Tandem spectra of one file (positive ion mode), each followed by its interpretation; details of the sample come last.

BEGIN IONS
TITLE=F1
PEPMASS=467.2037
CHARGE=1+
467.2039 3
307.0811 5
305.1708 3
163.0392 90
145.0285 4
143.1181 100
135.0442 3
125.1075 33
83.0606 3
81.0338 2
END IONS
Ion formula probably C22H31N2O9+. Confidence 0.68. Retention time: 127 s.
Peak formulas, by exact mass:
- 467.2039 = precursor
- 307.0811 = C15H15O7+
- 163.0392 = C9H7O3+
- 145.0285 = C9H5O2+
- 143.1181 = C7H15N2O+
- 125.1075 = C7H13N2+

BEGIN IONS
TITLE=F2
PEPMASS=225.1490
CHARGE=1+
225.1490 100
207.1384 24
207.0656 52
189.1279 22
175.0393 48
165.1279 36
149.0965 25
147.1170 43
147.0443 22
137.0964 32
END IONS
Ion C13H21O3+, likely [M+H]+ of C13H20O3; structure open. Confidence 0.93. Retention time: 128 s.
Peak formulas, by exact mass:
- 225.1490 = precursor
- 207.1384 = C13H19O2+
- 189.1279 = C13H17O+
- 165.1279 = C11H17O+
- 149.0965 = C10H13O+
- 147.1170 = C11H15+
- 137.0964 = C9H13O+

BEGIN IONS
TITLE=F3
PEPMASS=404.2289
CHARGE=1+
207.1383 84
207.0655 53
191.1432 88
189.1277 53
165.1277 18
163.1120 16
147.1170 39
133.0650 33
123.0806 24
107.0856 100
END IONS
Ion C19H34NO8+, likely [M+NH4]+ of C19H30O8; structure open. Confidence 0.81. Retention time: 130 s.
Peak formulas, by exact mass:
- 207.1383 = C13H19O2+
- 207.0655 = C11H11O4+
- 191.1432 = C13H19O+
- 189.1277 = C13H17O+
- 165.1277 = C11H17O+
- 163.1120 = C11H15O+
- 147.1170 = C11H15+
- 133.0650 = C9H9O+
- 123.0806 = C8H11O+
- 107.0856 = C8H11+

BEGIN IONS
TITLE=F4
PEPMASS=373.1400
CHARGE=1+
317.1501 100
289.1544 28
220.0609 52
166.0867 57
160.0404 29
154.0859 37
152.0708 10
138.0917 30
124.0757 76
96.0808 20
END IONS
Likely metal adduct ion. Confidence 0.62. Retention time: 137 s.

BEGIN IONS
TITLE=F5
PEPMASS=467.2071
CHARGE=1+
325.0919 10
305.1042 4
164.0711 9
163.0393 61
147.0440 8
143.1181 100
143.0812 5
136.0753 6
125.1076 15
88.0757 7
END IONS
Small ions: 143.1181 C7H15N2O+, 125.1076 C7H13N2+, 88.0757 C4H10NO+. Retention time: 139 s.

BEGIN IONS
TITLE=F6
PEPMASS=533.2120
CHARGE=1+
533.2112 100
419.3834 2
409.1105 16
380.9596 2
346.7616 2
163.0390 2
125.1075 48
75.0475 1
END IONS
Ion C24H34N2NaO10+, likely [M+Na]+ of C24H34N2O10; structure open. Another ion of the same compound would help confirm this. Confidence 0.86. Retention time: 146 s.
Peak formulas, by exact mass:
- 533.2112 = precursor
- 409.1105 = C17H22NaO10+
- 125.1075 = C7H13N2+

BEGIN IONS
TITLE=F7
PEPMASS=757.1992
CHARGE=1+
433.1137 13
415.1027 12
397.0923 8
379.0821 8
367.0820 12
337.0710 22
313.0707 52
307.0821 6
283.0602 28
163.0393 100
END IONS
[M+H]+ of C36H36O18; a weak lead is O=C(C=Cc1ccc(O)c(O)c1)OCC1OC(OC2C(c3c(O)cc4oc(-c5ccc(O)cc5)cc(=O)c4c3O)OC(CO)C(O)C2O)C(O)C(O)C1O or something close to it. Likely class: Flavonoids. Confidence 0.53. Retention time: 153 s.
Peak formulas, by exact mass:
- 433.1137 = C21H21O10+
- 415.1027 = C21H19O9+
- 397.0923 = C21H17O8+
- 379.0821 = C21H15O7+
- 367.0820 = C20H15O7+
- 337.0710 = C19H13O6+
- 313.0707 = C17H13O6+
- 307.0821 = C15H15O7+
- 283.0602 = C16H11O5+
- 163.0393 = C9H7O3+
Ranked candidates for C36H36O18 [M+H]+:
- O=C(C=Cc1ccc(O)c(O)c1)OCC1OC(OC2C(c3c(O)cc4oc(-c5ccc(O)cc5)cc(=O)c4c3O)OC(CO)C(O)C2O)C(O)C(O)C1O, p=0.23
- Isovitexin 7-O-(6'''-caffeoyl)-glucopyranoside, O=C(C=Cc1ccc(O)c(O)c1)OCC1OC(Oc2cc3oc(-c4ccc(O)cc4)cc(=O)c3c(O)c2C2OC(CO)C(O)C(O)C2O)C(O)C(O)C1O, p=0.08
- not listed, p=0.69

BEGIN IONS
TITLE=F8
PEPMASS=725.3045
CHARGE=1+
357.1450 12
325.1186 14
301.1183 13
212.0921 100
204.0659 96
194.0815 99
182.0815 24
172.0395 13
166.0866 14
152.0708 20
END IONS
Small ions: 152.0708 C8H10NO2+. Formula candidates: C36H45N4O12+ 0.10. Retention time: 154 s.

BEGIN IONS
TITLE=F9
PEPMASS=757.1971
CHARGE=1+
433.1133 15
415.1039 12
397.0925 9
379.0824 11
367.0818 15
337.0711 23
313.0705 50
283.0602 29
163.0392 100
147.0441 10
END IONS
[M+H]+ of C36H36O18; a weak lead is O=C(C=Cc1ccc(O)c(O)c1)OCC1OC(OC2C(c3c(O)cc4oc(-c5ccc(O)cc5)cc(=O)c4c3O)OC(CO)C(O)C2O)C(O)C(O)C1O or something close to it. Confidence 0.53. Retention time: 155 s.
Peak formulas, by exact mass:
- 433.1133 = C21H21O10+
- 415.1039 = C21H19O9+
- 397.0925 = C21H17O8+
- 379.0824 = C21H15O7+
- 367.0818 = C20H15O7+
- 337.0711 = C19H13O6+
- 313.0705 = C17H13O6+
- 283.0602 = C16H11O5+
- 163.0392 = C9H7O3+
- 147.0441 = C9H7O2+
Ranked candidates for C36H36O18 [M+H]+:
- O=C(C=Cc1ccc(O)c(O)c1)OCC1OC(OC2C(c3c(O)cc4oc(-c5ccc(O)cc5)cc(=O)c4c3O)OC(CO)C(O)C2O)C(O)C(O)C1O, p=0.23
- Isovitexin 7-O-(6'''-caffeoyl)-glucopyranoside, O=C(C=Cc1ccc(O)c(O)c1)OCC1OC(Oc2cc3oc(-c4ccc(O)cc4)cc(=O)c3c(O)c2C2OC(CO)C(O)C(O)C2O)C(O)C(O)C1O, p=0.08
- not listed, p=0.69

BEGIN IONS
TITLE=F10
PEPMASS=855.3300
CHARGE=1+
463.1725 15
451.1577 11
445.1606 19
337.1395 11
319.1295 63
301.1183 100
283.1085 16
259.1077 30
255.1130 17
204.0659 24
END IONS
Ion C41H51N4O16+, likely [M+H]+ of C41H50N4O16; structure open. Confidence 0.75. Retention time: 156 s.
Peak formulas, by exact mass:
- 463.1725 = C22H27N2O9+
- 337.1395 = C16H21N2O6+
- 319.1295 = C16H19N2O5+
- 301.1183 = C16H17N2O4+
- 283.1085 = C16H15N2O3+
- 259.1077 = C14H15N2O3+
- 255.1130 = C15H15N2O2+
- 204.0659 = C11H10NO3+

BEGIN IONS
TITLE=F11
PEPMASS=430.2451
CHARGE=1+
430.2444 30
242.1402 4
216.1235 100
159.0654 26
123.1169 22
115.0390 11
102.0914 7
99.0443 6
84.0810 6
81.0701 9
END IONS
[M+H]+ of C21H35NO8, probably COC(=O)CCC(=O)OCCN1C(C)(C)CC(OC(=O)CCC(=O)OC)CC1(C)C. Confidence 0.78. Retention time: 158 s.
Peak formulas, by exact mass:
- 430.2444 = precursor
- 216.1235 = C10H18NO4+
- 159.0654 = C7H11O4+ from *CCOC(=O)CCC(=O)OC
- 123.1169 = C9H15+
- 115.0390 = C5H7O3+ from *C(=O)CCC(=O)OC
- 102.0914 = C5H12NO+
- 99.0443 = C5H7O2+
- 84.0810 = C5H10N+ tetrahydropyridinium (piperidine type)
- 81.0701 = C6H9+
Ranked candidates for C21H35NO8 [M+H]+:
- COC(=O)CCC(=O)OCCN1C(C)(C)CC(OC(=O)CCC(=O)OC)CC1(C)C, p=0.78
- not listed, p=0.22

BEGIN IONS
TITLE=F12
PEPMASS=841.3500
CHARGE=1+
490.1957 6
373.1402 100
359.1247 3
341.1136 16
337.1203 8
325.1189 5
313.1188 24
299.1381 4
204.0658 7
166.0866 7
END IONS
Ion C41H53N4O15+, likely [M+H]+ of C41H52N4O15; structure open. Likely class: Tetrapyrroles and derivatives. A better scan would help confirm this. Confidence 0.80. Retention time: 159 s.
Peak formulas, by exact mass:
- 373.1402 = C19H21N2O6+
- 341.1136 = C18H17N2O5+
- 337.1203 = C7H21N4O11+
- 325.1189 = C18H17N2O4+
- 313.1188 = C17H17N2O4+
- 204.0658 = C11H10NO3+
- 166.0866 = C9H12NO2+
Ranked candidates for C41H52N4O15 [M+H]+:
- COC(=O)C1C(=O)c2c([nH]c(Cc3[nH]c(C=O)c(C)c3CCOC3OC(CO)C(O)C(O)C3O)c2C)C1c1[nH]c(CC2NC(=O)C(C(O)CO)=C2C)c(C)c1CCC(=O)O, p=0.39
- not listed, p=0.61

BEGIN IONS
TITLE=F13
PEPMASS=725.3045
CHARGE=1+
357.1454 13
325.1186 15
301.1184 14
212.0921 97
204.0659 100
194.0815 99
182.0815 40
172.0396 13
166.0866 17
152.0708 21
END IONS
Small ions: 152.0708 C8H10NO2+. Formula candidates: C36H45N4O12+ 0.10. Retention time: 160 s.

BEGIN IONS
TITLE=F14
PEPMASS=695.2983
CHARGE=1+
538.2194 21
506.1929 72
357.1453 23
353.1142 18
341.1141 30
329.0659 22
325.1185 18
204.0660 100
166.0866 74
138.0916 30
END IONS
Small ions: 138.0916 C8H12NO+. Formula candidates: C40H43N2O9+ 0.15. Retention time: 161 s.

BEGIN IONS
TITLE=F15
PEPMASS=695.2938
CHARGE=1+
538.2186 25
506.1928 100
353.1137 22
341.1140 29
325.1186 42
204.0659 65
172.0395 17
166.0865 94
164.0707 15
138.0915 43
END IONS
Ion C35H43N4O11+, likely [M+H]+ of C35H42N4O11; structure open. Confidence 0.86. Retention time: 163 s.
Peak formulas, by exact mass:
- 538.2186 = C28H32N3O8+
- 506.1928 = C27H28N3O7+
- 353.1137 = C19H17N2O5+
- 341.1140 = C18H17N2O5+
- 325.1186 = C18H17N2O4+
- 204.0659 = C11H10NO3+
- 172.0395 = C10H6NO2+
- 166.0865 = C9H12NO2+
- 164.0707 = C9H10NO2+
- 138.0915 = C8H12NO+

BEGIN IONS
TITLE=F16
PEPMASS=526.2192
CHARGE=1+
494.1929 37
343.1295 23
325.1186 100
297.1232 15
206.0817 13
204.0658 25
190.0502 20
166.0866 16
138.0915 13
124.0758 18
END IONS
Ion C27H32N3O8+, likely [M+H]+ of C27H31N3O8; structure open. Confidence 0.80. Retention time: 163 s.
Peak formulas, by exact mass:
- 494.1929 = C26H28N3O7+
- 343.1295 = C18H19N2O5+
- 325.1186 = C18H17N2O4+
- 297.1232 = C17H17N2O3+
- 206.0817 = C11H12NO3+
- 204.0658 = C11H10NO3+
- 190.0502 = C10H8NO3+
- 166.0866 = C9H12NO2+
- 138.0915 = C8H12NO+
- 124.0758 = C7H10NO+

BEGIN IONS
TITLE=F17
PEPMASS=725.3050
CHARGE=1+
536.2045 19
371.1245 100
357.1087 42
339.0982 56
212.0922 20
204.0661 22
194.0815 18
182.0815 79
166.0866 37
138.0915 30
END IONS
Small ions: 138.0915 C8H12NO+. Retention time: 165 s.

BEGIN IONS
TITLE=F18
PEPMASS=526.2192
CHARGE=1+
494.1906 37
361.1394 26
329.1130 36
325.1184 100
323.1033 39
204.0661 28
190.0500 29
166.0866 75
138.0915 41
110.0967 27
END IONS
Ion C27H32N3O8+, likely [M+H]+ of C27H31N3O8; structure open. Confidence 0.86. Retention time: 169 s.
Peak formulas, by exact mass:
- 361.1394 = C18H21N2O6+
- 329.1130 = C17H17N2O5+
- 325.1184 = C18H17N2O4+
- 323.1033 = C18H15N2O4+
- 204.0661 = C11H10NO3+
- 190.0500 = C10H8NO3+
- 166.0866 = C9H12NO2+
- 138.0915 = C8H12NO+
- 110.0967 = C7H12N+

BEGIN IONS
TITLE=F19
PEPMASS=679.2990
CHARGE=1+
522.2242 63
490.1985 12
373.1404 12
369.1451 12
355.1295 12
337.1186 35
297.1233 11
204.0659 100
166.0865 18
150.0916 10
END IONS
Ion C35H43N4O10+, likely [M+H]+ of C35H42N4O10; structure open. Confidence 0.89. Retention time: 170 s.
Peak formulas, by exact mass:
- 522.2242 = C28H32N3O7+
- 490.1985 = C27H28N3O6+
- 373.1404 = C19H21N2O6+
- 369.1451 = C20H21N2O5+
- 355.1295 = C19H19N2O5+
- 337.1186 = C19H17N2O4+
- 297.1233 = C17H17N2O3+
- 204.0659 = C11H10NO3+
- 166.0865 = C9H12NO2+
- 150.0916 = C9H12NO+
Ranked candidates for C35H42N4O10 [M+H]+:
- Hv-NCC-1, COC(=O)C1C(=O)c2c([nH]c(Cc3[nH]c(C=O)c(C)c3CCO)c2C)C1c1[nH]c(CC2NC(=O)C(C(O)CO)=C2C)c(C)c1CCC(=O)O, p=0.48
- not listed, p=0.52

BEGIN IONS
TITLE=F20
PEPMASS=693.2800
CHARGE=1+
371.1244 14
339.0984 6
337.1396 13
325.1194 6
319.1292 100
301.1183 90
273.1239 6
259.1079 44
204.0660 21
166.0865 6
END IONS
Ion C35H41N4O11+, likely [M+H]+ of C35H40N4O11; structure open. Confidence 0.70. Retention time: 171 s.
Peak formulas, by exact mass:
- 371.1244 = C19H19N2O6+
- 339.0984 = C18H15N2O5+
- 337.1396 = C16H21N2O6+
- 325.1194 = C18H17N2O4+
- 319.1292 = C16H19N2O5+
- 301.1183 = C16H17N2O4+
- 273.1239 = C15H17N2O3+
- 259.1079 = C14H15N2O3+
- 204.0660 = C11H10NO3+
- 166.0865 = C9H12NO2+

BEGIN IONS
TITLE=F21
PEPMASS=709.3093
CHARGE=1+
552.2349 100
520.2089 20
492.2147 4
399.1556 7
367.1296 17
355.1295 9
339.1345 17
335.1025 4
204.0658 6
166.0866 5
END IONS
Formula candidates: C36H45N4O11+ 0.10. Retention time: 172 s.

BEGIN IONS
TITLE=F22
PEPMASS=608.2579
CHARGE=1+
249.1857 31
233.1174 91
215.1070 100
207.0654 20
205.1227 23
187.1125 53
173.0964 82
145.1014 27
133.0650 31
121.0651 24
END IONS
Ion formula probably C26H42NO15+. Confidence 0.68. Retention time: 178 s.
Peak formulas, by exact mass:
- 249.1857 = C16H25O2+
- 233.1174 = C14H17O3+
- 215.1070 = C14H15O2+
- 207.0654 = C11H11O4+
- 205.1227 = C13H17O2+
- 187.1125 = C13H15O+
- 173.0964 = C12H13O+
- 145.1014 = C11H13+
- 133.0650 = C9H9O+
- 121.0651 = C8H9O+

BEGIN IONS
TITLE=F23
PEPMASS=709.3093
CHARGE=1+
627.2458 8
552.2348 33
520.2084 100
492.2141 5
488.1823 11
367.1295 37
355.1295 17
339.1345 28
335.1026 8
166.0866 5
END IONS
Formula candidates: C36H45N4O11+ 0.10. Retention time: 179 s.

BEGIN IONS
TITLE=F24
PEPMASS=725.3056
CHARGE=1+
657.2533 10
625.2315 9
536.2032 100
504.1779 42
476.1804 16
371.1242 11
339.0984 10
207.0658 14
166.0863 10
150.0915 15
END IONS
Ion formula probably C36H45N4O12+. Another ion of the same compound would help confirm this. Confidence 0.62. Retention time: 181 s.
Peak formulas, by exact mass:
- 625.2315 = C34H33N4O8+
- 536.2032 = C28H30N3O8+
- 504.1779 = C27H26N3O7+
- 371.1242 = C19H19N2O6+
- 339.0984 = C18H15N2O5+
- 207.0658 = C11H11O4+
- 166.0863 = C9H12NO2+
- 150.0915 = C9H12NO+

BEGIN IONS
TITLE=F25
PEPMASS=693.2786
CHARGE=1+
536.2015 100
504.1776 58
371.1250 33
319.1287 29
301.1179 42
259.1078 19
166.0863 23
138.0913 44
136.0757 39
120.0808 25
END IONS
Ion formula probably C35H41N4O11+. Confidence 0.51. Retention time: 181 s.
Peak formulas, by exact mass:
- 504.1776 = C27H26N3O7+
- 371.1250 = C19H19N2O6+
- 319.1287 = C16H19N2O5+
- 301.1179 = C16H17N2O4+
- 259.1078 = C14H15N2O3+
- 166.0863 = C9H12NO2+
- 138.0913 = C8H12NO+
- 136.0757 = C8H10NO+
- 120.0808 = C8H10N+

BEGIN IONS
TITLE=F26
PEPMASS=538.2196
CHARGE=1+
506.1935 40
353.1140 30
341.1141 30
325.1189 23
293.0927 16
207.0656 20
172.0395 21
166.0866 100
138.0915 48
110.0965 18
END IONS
Ion C28H32N3O8+, likely [M+H]+ of C28H31N3O8; structure open. Confidence 0.81. Retention time: 189 s.
Peak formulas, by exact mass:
- 506.1935 = C27H28N3O7+
- 353.1140 = C19H17N2O5+
- 341.1141 = C18H17N2O5+
- 325.1189 = C18H17N2O4+
- 293.0927 = C17H13N2O3+
- 207.0656 = C11H11O4+
- 172.0395 = C10H6NO2+
- 166.0866 = C9H12NO2+
- 138.0915 = C8H12NO+
- 110.0965 = C7H12N+

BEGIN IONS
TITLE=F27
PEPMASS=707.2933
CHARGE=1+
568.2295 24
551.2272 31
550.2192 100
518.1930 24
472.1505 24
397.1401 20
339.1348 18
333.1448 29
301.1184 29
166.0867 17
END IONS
Ion C36H43N4O11+, likely [M+H]+ of C36H42N4O11; structure open. Confidence 0.74. Retention time: 190 s.
Peak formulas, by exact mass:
- 568.2295 = C29H34N3O9+
- 551.2272 = C31H35O9+
- 550.2192 = C29H32N3O8+
- 518.1930 = C28H28N3O7+
- 472.1505 = C26H22N3O6+
- 397.1401 = C21H21N2O6+
- 339.1348 = C19H19N2O4+
- 333.1448 = C17H21N2O5+
- 301.1184 = C16H17N2O4+
- 166.0867 = C9H12NO2+

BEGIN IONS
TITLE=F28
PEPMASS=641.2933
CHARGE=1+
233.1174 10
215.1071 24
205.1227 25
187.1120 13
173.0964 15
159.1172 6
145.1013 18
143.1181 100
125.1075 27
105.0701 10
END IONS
Small ions: 159.1172 C12H15+, 145.1013 C11H13+, 143.1181 C7H15N2O+, 125.1075 C7H13N2+, 105.0701 C8H9+. Formula candidates: C30H45N2O13+ 0.49. Retention time: 190 s.

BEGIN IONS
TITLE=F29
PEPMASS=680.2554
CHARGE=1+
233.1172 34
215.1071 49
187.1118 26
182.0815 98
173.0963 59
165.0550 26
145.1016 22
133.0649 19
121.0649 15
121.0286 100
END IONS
Formula candidates: C32H42NO15+ 0.68. If right, neutral C32H38O15, [M+NH4]+. Under C32H42NO15+: fragment formulas: 233.1172 C14H17O3+, 215.1071 C14H15O2+, 187.1118 C13H15O+, 182.0815 C9H12NO3+, 173.0963 C12H13O+, 165.0550 C9H9O3+, 145.1016 C11H13+, 133.0649 C9H9O+, 121.0649 C8H9O+, 121.0286 C7H5O2+. Retention time: 191 s.

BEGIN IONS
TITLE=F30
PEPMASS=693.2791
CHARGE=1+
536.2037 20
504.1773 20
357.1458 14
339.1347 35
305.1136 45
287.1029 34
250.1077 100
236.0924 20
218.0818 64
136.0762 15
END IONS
Small ions: 136.0762 C8H10NO+. Retention time: 191 s.

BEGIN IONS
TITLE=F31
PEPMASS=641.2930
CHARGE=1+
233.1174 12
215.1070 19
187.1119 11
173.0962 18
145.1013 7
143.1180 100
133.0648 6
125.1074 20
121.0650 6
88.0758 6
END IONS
Small ions: 145.1013 C11H13+, 143.1180 C7H15N2O+, 125.1074 C7H13N2+, 121.0650 C8H9O+, 88.0758 C4H10NO+. Formula candidates: C30H45N2O13+ 0.44. Retention time: 196 s.

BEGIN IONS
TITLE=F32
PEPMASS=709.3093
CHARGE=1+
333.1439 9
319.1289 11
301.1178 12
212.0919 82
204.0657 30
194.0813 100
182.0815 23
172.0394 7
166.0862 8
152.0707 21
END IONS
Small ions: 152.0707 C8H10NO2+. Formula candidates: C36H45N4O11+ 0.10. Retention time: 196 s.

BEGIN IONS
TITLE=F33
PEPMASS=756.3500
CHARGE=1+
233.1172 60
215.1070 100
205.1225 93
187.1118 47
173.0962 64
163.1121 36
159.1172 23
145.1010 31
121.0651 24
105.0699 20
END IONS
Small ions: 163.1121 C11H15O+, 159.1172 C12H15+, 145.1010 C11H13+, 121.0651 C8H9O+, 105.0699 C8H9+. Formula candidates: C29H58NO21+ 0.36. Retention time: 198 s.

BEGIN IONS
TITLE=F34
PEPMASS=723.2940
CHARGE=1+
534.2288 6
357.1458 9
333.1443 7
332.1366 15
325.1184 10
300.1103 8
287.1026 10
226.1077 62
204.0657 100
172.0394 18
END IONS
Formula candidates: C29H47N4O17+ 0.11. Retention time: 200 s.

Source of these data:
Source: Cucumis melo
Instrument: Q Exactive
Material: leaf 4
Treatment: Pseudomonas 1606 and 3610 together
Study: bacterized plants
Keywords: Bacterized plants
Accession: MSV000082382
